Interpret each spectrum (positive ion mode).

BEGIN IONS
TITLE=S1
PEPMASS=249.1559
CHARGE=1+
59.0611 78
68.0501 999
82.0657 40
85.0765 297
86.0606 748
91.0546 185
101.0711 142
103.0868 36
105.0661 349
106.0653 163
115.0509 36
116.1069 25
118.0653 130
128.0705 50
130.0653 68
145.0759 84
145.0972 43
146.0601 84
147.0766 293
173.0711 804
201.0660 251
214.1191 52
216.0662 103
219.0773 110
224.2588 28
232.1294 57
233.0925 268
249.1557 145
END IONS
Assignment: Likely Negamycin, CN(CC(=O)O)NC(=O)CC(N)CC(O)CN or a close isomer (C9H20N4O4, [M+H]+). Retention time: 0.9 min.
Annotated peaks: 59.0611: C2H7N2+; 68.0501: C4H6N+; 82.0657: C5H8N+; 85.0765: C4H9N2+; 86.0606: C4H8NO+; 91.0546: C7H7+; 101.0711: C4H9N2O+; 105.0661: C3H9N2O2+; 106.0653: C7H8N+; 118.0653: C8H8N+; 128.0705: C6H10NO2+; 145.0972: C6H13N2O2+; 147.0766: C5H11N2O3+; 214.1191: C9H16N3O3+; 232.1294: C9H18N3O4+; 249.1557: C9H21N4O4+ (precursor)
Candidates for C9H20N4O4 [M+H]+, with the chance of each: Negamycin, CN(CC(=O)O)NC(=O)CC(N)CC(O)CN: 33%; other: 67%

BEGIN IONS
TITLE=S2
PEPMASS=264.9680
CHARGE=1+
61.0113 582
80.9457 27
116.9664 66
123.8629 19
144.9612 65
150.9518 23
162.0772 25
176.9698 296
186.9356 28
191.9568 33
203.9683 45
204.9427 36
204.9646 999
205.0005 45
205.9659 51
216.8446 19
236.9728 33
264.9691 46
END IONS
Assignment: Likely inorganic or metal-containing ion. Retention time: 0.9 min.

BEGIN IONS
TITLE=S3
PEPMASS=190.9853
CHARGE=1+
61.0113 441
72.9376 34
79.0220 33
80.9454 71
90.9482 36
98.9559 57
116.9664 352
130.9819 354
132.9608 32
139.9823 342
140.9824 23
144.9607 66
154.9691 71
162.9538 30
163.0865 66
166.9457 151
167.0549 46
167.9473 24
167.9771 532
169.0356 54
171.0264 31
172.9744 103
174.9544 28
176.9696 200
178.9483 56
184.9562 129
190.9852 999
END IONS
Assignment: Likely inorganic or metal-containing ion. Retention time: 0.9 min.

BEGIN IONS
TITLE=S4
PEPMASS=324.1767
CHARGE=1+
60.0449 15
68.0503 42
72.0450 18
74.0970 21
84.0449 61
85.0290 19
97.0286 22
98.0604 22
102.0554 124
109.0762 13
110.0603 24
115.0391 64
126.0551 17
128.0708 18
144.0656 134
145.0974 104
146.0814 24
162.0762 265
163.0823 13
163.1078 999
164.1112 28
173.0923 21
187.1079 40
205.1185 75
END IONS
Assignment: Ion C12H26N3O7+, likely [M+H]+ of C12H25N3O7; structure open. Likely class: Organooxygen compounds. Retention time: 1.0 min.
Annotated peaks: 68.0503: C4H6N+; 84.0449: C4H6NO+; 102.0554: C4H8NO2+; 115.0391: C5H7O3+; 144.0656: C6H10NO3+; 145.0974: C6H13N2O2+; 162.0762: C6H12NO4+; 163.1078: C6H15N2O3+; 187.1079: C8H15N2O3+; 205.1185: C8H17N2O4+
Candidates for C12H25N3O7 [M+H]+, with the chance of each: 4-O-(6-Amino-6-deoxy-glucopyranosyl)-2-deoxy-streptamine, NCC1OC(OC2C(N)CC(N)C(O)C2O)C(O)C(O)C1O: 27%; Paromamine, NC1CC(N)C(OC2OC(CO)C(O)C(O)C2N)C(O)C1O: 21%; Tobramycin, fragment AB or degraded, NC1CC(N)C(OC2OC(CO)C(O)C(N)C2O)C(O)C1O: 10%; other: 42%

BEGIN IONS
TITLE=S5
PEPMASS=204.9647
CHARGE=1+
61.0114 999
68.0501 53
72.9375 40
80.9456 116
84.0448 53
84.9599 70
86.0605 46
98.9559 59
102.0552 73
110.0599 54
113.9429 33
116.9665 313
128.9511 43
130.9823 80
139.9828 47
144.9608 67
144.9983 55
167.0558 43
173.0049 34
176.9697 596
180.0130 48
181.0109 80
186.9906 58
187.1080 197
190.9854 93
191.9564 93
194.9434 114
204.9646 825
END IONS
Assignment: Likely inorganic or metal-containing ion. Retention time: 1.0 min.

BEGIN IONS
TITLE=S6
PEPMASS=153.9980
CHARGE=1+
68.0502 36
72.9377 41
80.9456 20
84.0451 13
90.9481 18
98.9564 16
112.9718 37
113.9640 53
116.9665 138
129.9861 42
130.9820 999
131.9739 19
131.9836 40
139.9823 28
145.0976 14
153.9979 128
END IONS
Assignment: Likely inorganic or metal-containing ion. Retention time: 1.0 min.

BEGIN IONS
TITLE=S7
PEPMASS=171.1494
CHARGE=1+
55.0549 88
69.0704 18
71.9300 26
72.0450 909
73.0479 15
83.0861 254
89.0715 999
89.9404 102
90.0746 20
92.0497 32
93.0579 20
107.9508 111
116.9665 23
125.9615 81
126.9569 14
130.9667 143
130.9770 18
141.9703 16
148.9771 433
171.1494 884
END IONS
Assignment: Ion C9H19N2O+, likely [M+H]+ of C9H18N2O; structure open. Retention time: 1.0 min.
Annotated peaks: 55.0549: C4H7+; 72.0450: C3H6NO+; 83.0861: C6H11+; 89.0715: C3H9N2O+; 171.1494: C9H19N2O+ (precursor)
Candidates for C9H18N2O [M+H]+, with the chance of each: 3-Cyclohexyl-1,1-dimethylurea, CN(C)C(=O)NC1CCCCC1: 49%; other: 51%

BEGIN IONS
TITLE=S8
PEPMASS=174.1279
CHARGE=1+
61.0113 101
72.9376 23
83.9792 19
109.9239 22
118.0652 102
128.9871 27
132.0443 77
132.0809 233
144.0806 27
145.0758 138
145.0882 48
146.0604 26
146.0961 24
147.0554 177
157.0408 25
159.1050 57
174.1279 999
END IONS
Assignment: Tentatively 2,2,4-Trimethyl-1,2-dihydroquinoline, CC1=CC(C)(C)Nc2ccccc21 (C12H15N, [M+H]+). Retention time: 1.0 min.

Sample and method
Acquired on: Q Exactive HF
Preparation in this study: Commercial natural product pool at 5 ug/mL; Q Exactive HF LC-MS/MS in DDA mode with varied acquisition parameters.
Method: DDA, isolation window setting 2
Dose: 5 ug/mL
Material: commercial natural products pool
Study: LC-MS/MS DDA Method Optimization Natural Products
